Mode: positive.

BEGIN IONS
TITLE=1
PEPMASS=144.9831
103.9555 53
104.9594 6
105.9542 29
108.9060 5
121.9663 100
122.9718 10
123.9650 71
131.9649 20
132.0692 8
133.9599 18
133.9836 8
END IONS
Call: Likely inorganic or metal-containing ion. Retention time: 12.3 min.

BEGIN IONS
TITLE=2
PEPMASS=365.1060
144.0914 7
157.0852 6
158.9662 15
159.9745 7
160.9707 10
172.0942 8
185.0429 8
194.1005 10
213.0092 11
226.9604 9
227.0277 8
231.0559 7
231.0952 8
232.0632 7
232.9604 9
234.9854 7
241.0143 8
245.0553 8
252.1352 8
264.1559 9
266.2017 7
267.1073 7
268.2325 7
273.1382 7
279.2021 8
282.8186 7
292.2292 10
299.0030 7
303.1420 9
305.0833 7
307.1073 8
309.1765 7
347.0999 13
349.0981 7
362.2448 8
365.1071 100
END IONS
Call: Ion formula probably C12H22NaO11+. This scan alone may not settle the call. Retention time: 14.0 min.

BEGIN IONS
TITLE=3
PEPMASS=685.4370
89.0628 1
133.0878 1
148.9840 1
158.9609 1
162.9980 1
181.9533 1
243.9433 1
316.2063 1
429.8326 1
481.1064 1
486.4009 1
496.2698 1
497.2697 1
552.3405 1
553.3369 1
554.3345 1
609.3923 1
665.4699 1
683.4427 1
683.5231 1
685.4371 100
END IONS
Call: Ion formula C42H63NaO4P+; adduct and structure open. Another ion of the same compound would help confirm this. Retention time: 11.5 min.

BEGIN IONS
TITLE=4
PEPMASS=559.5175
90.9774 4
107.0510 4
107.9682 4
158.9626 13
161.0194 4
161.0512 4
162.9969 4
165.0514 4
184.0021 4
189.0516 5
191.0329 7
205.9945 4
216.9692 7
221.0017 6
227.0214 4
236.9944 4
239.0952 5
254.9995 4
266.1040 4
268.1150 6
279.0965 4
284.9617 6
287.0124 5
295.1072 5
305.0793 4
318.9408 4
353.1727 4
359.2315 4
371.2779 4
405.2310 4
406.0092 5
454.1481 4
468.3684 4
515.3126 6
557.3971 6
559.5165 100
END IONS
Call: Ion formula probably C34H68N2NaO2+. Another ion of the same compound would help confirm this. Retention time: 12.8 min.

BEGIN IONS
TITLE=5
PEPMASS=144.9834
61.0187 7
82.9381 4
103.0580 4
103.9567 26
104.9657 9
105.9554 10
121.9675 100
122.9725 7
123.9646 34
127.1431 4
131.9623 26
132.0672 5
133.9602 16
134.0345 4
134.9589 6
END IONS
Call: Likely inorganic or metal-containing ion. Retention time: 12.9 min.

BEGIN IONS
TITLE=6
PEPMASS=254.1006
50.9842 9 CNaO+
86.0597 26 C4H8NO+ (C6H9NaO4 lost)
86.0734 6
87.0035 13
87.0451 83 C4H7O2+ (C6H10NNaO3 lost)
88.0618 7
101.0620 14
107.0858 13 C8H11+ (C2H6NNaO5 lost)
111.0801 11 C7H11O+ (C3H6NNaO4 lost)
112.0757 23 C6H10NO+ (C4H7NaO4 lost)
114.0793 12
119.0625 7
135.0785 8 C7H12NaO+ (C3H5NO4 lost)
169.0953 10
170.1023 9
172.0979 100 C8H14NO3+ (C2H3NaO2 lost)
173.0998 16
184.0779 9
186.1163 16
195.0788 11
197.0801 11
208.1051 10
209.1071 8
210.0887 7
212.2369 5
213.2378 9
227.1139 14
END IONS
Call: Ion C10H17NNaO5+, likely [M+Na]+ of C10H17NO5; structure open. Likely class: Carboxylic acids and derivatives. This scan alone may not settle the call. Retention time: 13.5 min.
Possible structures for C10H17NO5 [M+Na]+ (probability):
- 0.37 2-[acetyl(2-acetyloxyethyl)amino]ethyl acetate, CC(=O)OCCN(CCOC(C)=O)C(C)=O
- 0.63 none of these

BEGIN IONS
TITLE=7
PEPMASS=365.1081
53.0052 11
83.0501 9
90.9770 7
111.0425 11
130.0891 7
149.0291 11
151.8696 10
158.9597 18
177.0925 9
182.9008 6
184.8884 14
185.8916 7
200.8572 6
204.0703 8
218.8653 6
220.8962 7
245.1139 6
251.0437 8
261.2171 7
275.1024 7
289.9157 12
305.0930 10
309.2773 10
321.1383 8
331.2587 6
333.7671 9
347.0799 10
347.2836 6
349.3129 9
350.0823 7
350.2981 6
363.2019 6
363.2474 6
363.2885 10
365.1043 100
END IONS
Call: Ion formula probably C12H22NaO11+. This scan alone may not settle the call. Retention time: 8.8 min.

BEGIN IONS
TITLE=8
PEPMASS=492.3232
105.9370 6
129.0120 6
131.9822 5
132.1261 7
147.1216 7
190.0174 5
190.9337 5
193.0795 7
197.9155 7
204.0616 6
221.1207 7
251.0472 40
252.0514 11
257.1112 5
261.2137 6
265.1479 6
265.1997 6
268.9192 5
275.1649 5 C17H23O3+
295.0506 7
307.1086 73 C18H15N2O3+ (C12H27N lost)
307.1581 6
307.9048 5
308.1118 20
309.0709 6
322.9717 6
344.9388 5
362.0623 5
363.1702 100 C22H23N2O3+ (C8H19N lost)
364.1710 30
365.1006 5
366.1871 6
388.8702 5
400.2853 6 C25H38NO3+ (C5H4N2 lost)
419.2372 12 C26H31N2O3+ (C4H11N lost)
420.2395 8
END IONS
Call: Ion formula probably C30H42N3O3+. Retention time: 8.4 min.

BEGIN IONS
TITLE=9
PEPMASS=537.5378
109.1033 8
131.0867 8 C10H11+
138.0384 9
149.9921 8
158.9696 12
162.9948 7
175.0331 7
183.0600 7
189.0576 7
191.0334 8
192.0237 9
197.0586 7
200.9508 8
205.0433 7
213.1081 8
216.8914 7
217.0729 7
217.0993 7
230.9835 10
242.2816 7
243.2138 7 C18H27+
259.1466 7
281.2937 26 C18H37N2+
282.2804 100 C18H36NO+
283.2845 29
284.2935 11 C18H38NO+
285.1035 11
285.1841 6
299.3081 23 C18H39N2O+
400.0721 9
402.0945 7
403.2153 10
437.3085 7
515.8345 8
535.3280 10
537.5300 7
END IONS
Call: Ion C34H69N2O2+, likely [M+H]+ of C34H68N2O2; structure open. This scan alone may not settle the call. Retention time: 12.9 min.
Possible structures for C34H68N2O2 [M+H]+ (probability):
- 0.24 N-[2-(hexadecanoylamino)ethyl]hexadecanamide, CCCCCCCCCCCCCCCC(=O)NCCNC(=O)CCCCCCCCCCCCCCC
- 0.03 2-hexyl-N-[2-(2-hexyldecanoylamino)ethyl]decanamide, CCCCCCCCC(CCCCCC)C(=O)NCCNC(=O)C(CCCCCC)CCCCCCCC
- 0.73 none of these

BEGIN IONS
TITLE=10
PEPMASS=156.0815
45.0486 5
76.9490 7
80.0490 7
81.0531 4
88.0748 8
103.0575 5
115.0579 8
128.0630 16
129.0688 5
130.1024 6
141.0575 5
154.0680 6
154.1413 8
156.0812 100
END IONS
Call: Ion formula probably C11H10N+. Retention time: 12.5 min.

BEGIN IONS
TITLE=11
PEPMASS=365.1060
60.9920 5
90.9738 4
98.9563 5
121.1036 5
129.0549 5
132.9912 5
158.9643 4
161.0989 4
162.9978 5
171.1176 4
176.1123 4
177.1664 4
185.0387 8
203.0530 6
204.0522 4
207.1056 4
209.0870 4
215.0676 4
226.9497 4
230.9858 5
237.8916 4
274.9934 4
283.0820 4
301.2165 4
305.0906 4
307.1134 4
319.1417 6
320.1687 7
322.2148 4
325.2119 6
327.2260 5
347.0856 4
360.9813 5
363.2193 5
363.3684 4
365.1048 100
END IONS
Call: Ion formula probably C12H22NaO11+. This scan alone may not settle the call. Retention time: 13.9 min.

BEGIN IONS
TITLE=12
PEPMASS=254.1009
87.0449 99 C4H7O2+ (C6H10NNaO3 lost)
88.0477 14
91.0547 18 C7H7+ (C3H10NNaO5 lost)
100.0747 10 C5H10NO+ (C5H7NaO4 lost)
107.1043 13
110.0977 12 C7H12N+ (C3H5NaO5 lost)
112.0827 12
113.0815 14
137.0238 10 C7H5O3+ (C3H12NNaO2 lost)
158.0813 14 C7H12NO3+ (C3H5NaO2 lost)
168.0913 16
170.0946 10
172.0967 100 C8H14NO3+ (C2H3NaO2 lost)
173.0993 10
174.0974 10
177.1241 6
186.1151 16
194.0806 12
210.1087 6 C9H17NNaO3+ (CO2 lost)
211.2195 7
212.1421 9
212.2390 21
213.2466 8
END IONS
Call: [M+Na]+ of C10H17NO5; best candidate, uncertain: 2-[acetyl(2-acetyloxyethyl)amino]ethyl acetate, CC(=O)OCCN(CCOC(C)=O)C(C)=O. This scan alone may not settle the call. Retention time: 12.4 min.
Possible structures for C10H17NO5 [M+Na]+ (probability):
- 0.59 2-[acetyl(2-acetyloxyethyl)amino]ethyl acetate, CC(=O)OCCN(CCOC(C)=O)C(C)=O
- 0.41 none of these

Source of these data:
Sample origin: Homo sapiens
MS platform: maXis
Method: RPLC positive mode, maXis impact HD
Material: breast milk
Title: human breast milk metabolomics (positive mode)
